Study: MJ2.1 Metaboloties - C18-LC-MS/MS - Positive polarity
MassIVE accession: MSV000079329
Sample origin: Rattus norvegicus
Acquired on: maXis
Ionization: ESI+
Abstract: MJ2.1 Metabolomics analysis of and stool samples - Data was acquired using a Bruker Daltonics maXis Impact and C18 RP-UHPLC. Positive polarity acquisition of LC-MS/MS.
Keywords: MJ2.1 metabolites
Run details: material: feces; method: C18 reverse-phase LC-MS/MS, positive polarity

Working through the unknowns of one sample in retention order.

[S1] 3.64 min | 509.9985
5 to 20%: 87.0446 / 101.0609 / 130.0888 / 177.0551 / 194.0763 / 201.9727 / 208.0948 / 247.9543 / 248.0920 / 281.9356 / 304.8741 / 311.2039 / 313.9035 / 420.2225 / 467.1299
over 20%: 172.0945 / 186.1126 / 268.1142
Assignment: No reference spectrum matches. Formula: undetermined. Small ions: 87.0446 C4H7O2+.

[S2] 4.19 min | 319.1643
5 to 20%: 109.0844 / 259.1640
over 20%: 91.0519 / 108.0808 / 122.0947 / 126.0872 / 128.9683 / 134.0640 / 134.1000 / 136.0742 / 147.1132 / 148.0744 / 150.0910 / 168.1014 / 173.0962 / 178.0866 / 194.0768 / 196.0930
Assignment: Best ion formula, uncertain: C17H23N2O4+. A better scan would help confirm this.

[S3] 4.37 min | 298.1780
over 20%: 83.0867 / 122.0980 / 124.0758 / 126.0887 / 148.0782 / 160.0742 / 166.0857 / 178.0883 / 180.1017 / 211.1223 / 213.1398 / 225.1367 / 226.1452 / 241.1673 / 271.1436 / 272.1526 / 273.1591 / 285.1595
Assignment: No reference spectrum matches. Formula: undetermined. Small ions: 124.0758 C7H10NO+.

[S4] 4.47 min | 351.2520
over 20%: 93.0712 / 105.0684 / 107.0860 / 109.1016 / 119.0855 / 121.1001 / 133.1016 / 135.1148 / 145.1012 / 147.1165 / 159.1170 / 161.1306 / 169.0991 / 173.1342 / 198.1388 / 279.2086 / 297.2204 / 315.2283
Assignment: The ion is C21H35O4+.

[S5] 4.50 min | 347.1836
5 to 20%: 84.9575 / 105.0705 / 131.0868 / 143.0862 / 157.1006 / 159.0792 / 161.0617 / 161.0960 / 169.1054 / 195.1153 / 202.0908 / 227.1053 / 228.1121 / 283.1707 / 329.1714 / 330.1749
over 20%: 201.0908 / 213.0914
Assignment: Best ion formula, uncertain: C20H27O5+. This spectrum alone may not be enough to confirm it. Confidence 0.62.
Peak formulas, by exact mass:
283.1707: C19H23O2+ loss of CH2O2 + H2O
213.0914: C14H13O2+
201.0908: C13H13O2+
161.0960: C11H13O+
157.1006: C12H13+
143.0862: C11H11+
105.0705: C8H9+

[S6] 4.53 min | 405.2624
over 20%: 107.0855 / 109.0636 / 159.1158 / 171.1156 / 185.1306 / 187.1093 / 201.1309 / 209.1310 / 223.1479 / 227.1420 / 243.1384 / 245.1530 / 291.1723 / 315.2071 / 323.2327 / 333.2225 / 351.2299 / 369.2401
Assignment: Likely formula C24H36O5 ([M+H]+, ion C24H37O5+).

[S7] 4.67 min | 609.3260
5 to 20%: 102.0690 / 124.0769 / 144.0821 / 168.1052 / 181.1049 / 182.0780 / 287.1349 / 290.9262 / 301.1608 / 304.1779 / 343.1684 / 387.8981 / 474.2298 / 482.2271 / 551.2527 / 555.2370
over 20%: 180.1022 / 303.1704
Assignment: Best ion formula, uncertain: C33H45N4O7+. A better scan would help confirm this. Confidence 0.75.
Peak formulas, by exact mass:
551.2527: C29H35N4O7+ loss of C4H10
482.2271: C26H32N3O6+
343.1684: C24H23O2+
303.1704: C17H23N2O3+
287.1349: C11H19N4O5+
182.0780: C4H12N3O5+
180.1022: C10H14NO2+

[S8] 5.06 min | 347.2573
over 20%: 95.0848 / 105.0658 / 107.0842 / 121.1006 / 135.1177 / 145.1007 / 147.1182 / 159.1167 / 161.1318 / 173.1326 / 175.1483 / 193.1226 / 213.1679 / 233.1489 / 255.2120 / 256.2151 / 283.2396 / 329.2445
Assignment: The ion is C22H35O3+.

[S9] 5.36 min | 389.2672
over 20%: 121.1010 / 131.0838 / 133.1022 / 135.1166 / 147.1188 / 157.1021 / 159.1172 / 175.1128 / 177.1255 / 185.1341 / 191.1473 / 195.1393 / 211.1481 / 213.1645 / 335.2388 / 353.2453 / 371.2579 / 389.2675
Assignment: The ion is C24H37O4+.

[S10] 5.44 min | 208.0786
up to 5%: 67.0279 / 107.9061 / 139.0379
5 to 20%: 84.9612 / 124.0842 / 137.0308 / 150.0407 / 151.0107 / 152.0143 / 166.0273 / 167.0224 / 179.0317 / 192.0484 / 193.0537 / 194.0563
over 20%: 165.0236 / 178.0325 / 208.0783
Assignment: Likely formula C11H13NOS ([M+H]+, ion C11H14NOS+). A better scan would help confirm this. Confidence 0.77.
Peak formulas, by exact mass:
208.0783: C11H14NOS+ (precursor)
192.0484: C10H10NOS+ loss of CH4
178.0325: C9H8NOS+ loss of C2H6
165.0236: C8H7NOS+•

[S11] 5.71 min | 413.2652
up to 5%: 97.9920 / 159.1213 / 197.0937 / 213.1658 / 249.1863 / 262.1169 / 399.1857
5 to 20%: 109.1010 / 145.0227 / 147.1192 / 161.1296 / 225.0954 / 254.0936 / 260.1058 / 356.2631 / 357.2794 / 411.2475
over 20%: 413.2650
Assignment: Best ion formula, uncertain: C24H38NaO4+.

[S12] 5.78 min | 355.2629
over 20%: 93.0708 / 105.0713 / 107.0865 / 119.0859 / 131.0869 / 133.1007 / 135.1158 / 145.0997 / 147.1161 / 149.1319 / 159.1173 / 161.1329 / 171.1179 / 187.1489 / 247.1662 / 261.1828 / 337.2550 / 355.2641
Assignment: Likely formula C24H38O4 ([M+H-2H2O]+, ion C24H35O2+). Confidence 0.86.
Peak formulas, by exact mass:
355.2641: C24H35O2+ (precursor)
187.1489: C14H19+
161.1329: C12H17+
159.1173: C12H15+
149.1319: C11H17+
147.1161: C11H15+
133.1007: C10H13+
119.0859: C9H11+
93.0708: C7H9+
Ranked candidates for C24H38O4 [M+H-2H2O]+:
7% 3alpha,12beta-Dihydroxy-5beta-chol-9(11)-en-24-oic Acid, CC(CCC(=O)O)C1CCC2C3CCC4CC(O)CCC4(C)C3=CC(O)C12C
3% CC(CCC(=O)O)C1CCC2C3C(O)CC4CCC=CC4(C)C3CC(O)C12C
90% something else

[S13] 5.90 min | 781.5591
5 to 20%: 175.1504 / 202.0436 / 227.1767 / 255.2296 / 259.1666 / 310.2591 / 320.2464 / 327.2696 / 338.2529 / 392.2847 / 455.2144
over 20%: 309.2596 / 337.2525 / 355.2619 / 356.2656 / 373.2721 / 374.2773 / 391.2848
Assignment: The ion is C48H77O8+.

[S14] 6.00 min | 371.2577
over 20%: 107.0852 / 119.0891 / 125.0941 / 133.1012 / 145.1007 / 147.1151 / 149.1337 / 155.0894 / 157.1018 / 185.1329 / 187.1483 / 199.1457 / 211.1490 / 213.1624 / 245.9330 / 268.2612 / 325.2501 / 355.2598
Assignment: The ion is C24H35O3+. Some main peaks are unassigned, so the spectrum may be mixed.

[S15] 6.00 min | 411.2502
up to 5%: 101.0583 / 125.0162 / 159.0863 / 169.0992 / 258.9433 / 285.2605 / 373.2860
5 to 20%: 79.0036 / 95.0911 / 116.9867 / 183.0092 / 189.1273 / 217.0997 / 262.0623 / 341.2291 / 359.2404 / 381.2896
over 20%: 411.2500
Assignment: The ion is C24H36NaO4+. Another ion of the same compound would help confirm this.

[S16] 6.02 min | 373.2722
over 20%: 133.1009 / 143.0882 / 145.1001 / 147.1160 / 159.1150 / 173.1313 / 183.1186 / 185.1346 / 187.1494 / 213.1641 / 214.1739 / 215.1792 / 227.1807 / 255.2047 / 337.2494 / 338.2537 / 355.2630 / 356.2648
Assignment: Best ion formula, uncertain: C24H37O3+.

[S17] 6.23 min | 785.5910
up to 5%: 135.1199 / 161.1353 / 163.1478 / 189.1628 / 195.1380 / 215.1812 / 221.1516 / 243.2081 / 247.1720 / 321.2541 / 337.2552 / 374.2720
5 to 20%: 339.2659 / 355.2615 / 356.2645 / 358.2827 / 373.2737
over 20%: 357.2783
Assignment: The ion is C48H81O8+. A better scan would help confirm this. Confidence 0.96.
Peak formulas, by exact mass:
373.2737: C24H37O3+
357.2783: C24H37O2+
355.2615: C24H35O2+
195.1380: C12H19O2+

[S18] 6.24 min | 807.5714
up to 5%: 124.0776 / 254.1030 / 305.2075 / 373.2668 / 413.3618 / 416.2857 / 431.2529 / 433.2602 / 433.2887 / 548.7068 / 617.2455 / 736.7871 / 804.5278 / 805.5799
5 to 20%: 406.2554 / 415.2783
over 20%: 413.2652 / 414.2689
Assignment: The ion is C48H80NaO8+. A better scan would help confirm this. Confidence 0.96.
Peak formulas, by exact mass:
413.2652: C24H38NaO4+

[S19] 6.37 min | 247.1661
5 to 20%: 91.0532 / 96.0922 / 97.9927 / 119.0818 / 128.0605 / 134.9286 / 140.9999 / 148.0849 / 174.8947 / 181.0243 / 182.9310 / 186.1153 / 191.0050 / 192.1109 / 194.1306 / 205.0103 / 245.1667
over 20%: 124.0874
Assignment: Best ion formula, uncertain: C12H19N6+. This spectrum alone may not be enough to confirm it.

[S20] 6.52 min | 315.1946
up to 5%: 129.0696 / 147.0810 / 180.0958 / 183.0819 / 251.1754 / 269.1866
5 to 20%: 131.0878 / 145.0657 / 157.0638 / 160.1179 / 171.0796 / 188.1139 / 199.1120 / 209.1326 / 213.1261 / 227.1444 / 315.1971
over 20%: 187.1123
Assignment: [M+H]+ of C20H26O3; a weak lead is CC(C)c1ccc2c(c1)C(=O)CC1C(C)(C(=O)O)CCCC21C or something close to it. A better scan would help confirm this. Confidence 0.51.
Peak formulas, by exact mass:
315.1971: C20H27O3+ (precursor)
209.1326: C16H17+
199.1120: C14H15O+
187.1123: C13H15O+
171.0796: C12H11O+
147.0810: C10H11O+
145.0657: C10H9O+
129.0696: C10H9+
Ranked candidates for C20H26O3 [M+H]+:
33% CC(C)c1ccc2c(c1)C(=O)CC1C(C)(C(=O)O)CCCC21C
67% something else

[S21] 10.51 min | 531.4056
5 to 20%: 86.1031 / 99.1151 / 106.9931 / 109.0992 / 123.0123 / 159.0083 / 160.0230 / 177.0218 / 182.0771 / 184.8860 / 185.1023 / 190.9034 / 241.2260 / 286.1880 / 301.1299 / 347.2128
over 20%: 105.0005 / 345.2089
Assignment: Best ion formula, uncertain: C30H59O5S+. Confidence 0.66.
Peak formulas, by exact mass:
345.2089: C18H33O4S+
177.0218: C6H9O4S+
105.0005: C3H5O2S+
Ranked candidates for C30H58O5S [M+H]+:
30% Didodecyl 3,3'-sulphinylbispropionate, CCCCCCCCCCCCOC(=O)CC[S+]([O-])CCC(=O)OCCCCCCCCCCCC
70% something else
